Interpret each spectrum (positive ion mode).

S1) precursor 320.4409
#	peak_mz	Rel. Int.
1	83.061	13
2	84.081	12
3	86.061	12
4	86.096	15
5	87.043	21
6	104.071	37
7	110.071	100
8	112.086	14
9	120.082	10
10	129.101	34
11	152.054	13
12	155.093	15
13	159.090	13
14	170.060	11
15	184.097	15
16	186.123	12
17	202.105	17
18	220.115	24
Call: By mass alone: 87.043 C4H7O2+, 86.096 C5H12N+, 84.081 C5H10N+, 83.061 C4H7N2+. It comes off at 35 s.

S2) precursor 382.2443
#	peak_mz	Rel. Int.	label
1	84.079	8	C5H10N+
2	86.097	10
3	110.070	31	C5H8N3+
4	120.080	16
5	129.101	7
6	132.100	7	C6H14NO2+
7	136.073	31
8	156.076	47	C6H10N3O2+
9	162.077	25	C7H8N5+
10	175.117	10	C6H15N4O2+
11	188.056	15
12	192.049	15	C7H6N5O2+
13	206.062	10
14	220.117	22	C10H14N5O+
15	234.060	16
16	252.072	100
17	253.076	8
18	269.158	7	C12H21N4O3+
Call: Composition C18H32N5O4+; not identified further. It comes off at 38 s.

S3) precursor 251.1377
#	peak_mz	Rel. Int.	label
1	72.081	2
2	89.038	5	C7H5+
3	107.048	3
4	117.033	13	C8H5O+
5	120.080	16
6	135.043	31	C8H7O2+ (*C=Cc1ccc(O)c(O)c1)
7	136.045	3
8	137.058	14	C8H9O2+ (*C=Cc1ccc(O)c(O)c1)
9	145.028	20
10	163.038	100	C9H7O3+ caffeoyl acylium
11	164.042	7
12	166.085	2
13	236.126	3
Call: Likely Caffeoyl putrescin, NCCCCNC(=O)C=Cc1ccc(O)c(O)c1 (C13H18N2O3, [M+H]+). It comes off at 47 s.
Candidates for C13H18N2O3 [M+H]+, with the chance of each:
- Caffeoyl putrescin, NCCCCNC(=O)C=Cc1ccc(O)c(O)c1, p=87%
- other, p=13%

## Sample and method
Sample origin: Solanum tuberosum
Acquired on: maXis
Preparation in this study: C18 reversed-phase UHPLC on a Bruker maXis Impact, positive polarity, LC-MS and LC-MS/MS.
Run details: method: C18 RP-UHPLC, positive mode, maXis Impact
Project: Food potato 2018
Keywords: Food, potato
